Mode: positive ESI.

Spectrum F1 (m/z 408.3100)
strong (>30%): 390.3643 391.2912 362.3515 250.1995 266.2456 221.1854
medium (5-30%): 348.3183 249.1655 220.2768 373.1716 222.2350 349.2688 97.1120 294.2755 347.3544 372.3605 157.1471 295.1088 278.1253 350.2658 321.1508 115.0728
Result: Best ion formula, uncertain: C24H42NO4+. tR 10.5 min.

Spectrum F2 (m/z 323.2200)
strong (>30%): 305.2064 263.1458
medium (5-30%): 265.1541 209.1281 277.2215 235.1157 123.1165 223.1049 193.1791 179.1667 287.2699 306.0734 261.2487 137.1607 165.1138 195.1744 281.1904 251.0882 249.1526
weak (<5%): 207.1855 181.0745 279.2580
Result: Best ion formula, uncertain: C19H31O4+. tR 11.7 min.

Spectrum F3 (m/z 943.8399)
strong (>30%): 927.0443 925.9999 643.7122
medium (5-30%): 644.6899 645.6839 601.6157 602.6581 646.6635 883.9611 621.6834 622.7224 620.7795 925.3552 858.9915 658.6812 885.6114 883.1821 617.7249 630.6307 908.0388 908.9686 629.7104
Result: Best ion formula, uncertain: C59H111N2O6+. Another ion of the same compound would help confirm this. tR 28.5 min.

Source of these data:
MS platform: LTQ Velos ETD
Run type: pooled QC
Method: LC-MS/MS lipidomics, positive mode
Dataset: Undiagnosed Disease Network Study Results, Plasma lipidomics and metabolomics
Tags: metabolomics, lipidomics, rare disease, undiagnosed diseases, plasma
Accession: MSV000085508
